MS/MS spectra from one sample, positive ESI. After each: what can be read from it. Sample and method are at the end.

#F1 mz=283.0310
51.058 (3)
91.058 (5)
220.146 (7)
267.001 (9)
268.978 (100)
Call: Reads as inorganic or metal-containing ion. RT = 1074 s

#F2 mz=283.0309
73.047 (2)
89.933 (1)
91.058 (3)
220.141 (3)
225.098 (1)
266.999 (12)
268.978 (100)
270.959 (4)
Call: Reads as inorganic or metal-containing ion. RT = 1064 s

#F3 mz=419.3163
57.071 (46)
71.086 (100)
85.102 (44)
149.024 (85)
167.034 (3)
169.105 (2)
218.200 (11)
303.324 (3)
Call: Small ions: 85.102 C6H13+, 71.086 C5H11+. Formula: undetermined. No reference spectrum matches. RT = 1073 s

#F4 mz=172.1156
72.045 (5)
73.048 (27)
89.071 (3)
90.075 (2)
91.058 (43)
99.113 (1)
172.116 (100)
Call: Small ions: 89.071 C3H9N2O+. Formula: undetermined. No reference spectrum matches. RT = 1074 s

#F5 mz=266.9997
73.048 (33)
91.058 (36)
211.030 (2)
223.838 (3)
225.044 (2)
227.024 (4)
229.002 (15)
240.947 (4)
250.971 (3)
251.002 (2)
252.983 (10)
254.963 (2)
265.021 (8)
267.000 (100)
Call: Reads as metal adduct ion. RT = 1073 s

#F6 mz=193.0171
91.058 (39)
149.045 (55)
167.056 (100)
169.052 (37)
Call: Reads as siloxane background ion. RT = 1062 s

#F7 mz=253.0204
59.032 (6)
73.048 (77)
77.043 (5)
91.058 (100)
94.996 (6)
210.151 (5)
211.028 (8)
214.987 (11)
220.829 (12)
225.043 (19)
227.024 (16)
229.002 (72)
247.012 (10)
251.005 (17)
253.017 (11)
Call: Reads as iron adduct ion (FeC7H17O4S+). RT = 1065 s

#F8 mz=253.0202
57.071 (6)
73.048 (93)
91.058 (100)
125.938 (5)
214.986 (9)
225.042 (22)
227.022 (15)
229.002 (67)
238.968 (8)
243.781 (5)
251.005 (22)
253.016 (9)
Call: Reads as iron adduct ion (FeC7H17O4S+). RT = 1070 s

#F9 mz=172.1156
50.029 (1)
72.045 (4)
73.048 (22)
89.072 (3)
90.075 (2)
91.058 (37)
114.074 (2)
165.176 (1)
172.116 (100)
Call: Formula: undetermined. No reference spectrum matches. RT = 1067 s

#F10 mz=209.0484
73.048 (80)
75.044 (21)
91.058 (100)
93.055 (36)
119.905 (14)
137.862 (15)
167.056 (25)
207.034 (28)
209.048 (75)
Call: Reads as metal adduct ion. RT = 1067 s

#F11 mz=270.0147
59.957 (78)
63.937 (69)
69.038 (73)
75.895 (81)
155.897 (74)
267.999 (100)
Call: Reads as inorganic or metal-containing ion. RT = 1071 s

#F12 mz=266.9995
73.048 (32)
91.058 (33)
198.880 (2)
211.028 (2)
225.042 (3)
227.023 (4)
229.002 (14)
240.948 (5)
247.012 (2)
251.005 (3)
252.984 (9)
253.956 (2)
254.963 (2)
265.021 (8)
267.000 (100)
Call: Reads as metal adduct ion. RT = 1066 s

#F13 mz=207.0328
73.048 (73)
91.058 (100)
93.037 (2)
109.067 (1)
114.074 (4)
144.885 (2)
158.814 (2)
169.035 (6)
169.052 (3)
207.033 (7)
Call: Reads as metal adduct ion. RT = 1067 s

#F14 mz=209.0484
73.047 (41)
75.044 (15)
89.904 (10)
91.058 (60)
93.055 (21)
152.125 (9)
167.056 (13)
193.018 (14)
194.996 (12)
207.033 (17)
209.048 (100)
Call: Reads as metal adduct ion. RT = 1072 s

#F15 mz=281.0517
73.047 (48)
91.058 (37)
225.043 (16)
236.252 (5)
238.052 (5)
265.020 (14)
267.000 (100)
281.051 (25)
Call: Reads as siloxane background ion. RT = 1069 s

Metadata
Mass spectrometer: Q Exactive HF
Study design: Method validation of native metabolomics, where chymotrypsin is infused post-column to detect protein-small molecule binding. Runs include a cyanobacterial crude extract, blanks, QC and standards or purified compounds tested for binding.
Sample: run type: blank
Project: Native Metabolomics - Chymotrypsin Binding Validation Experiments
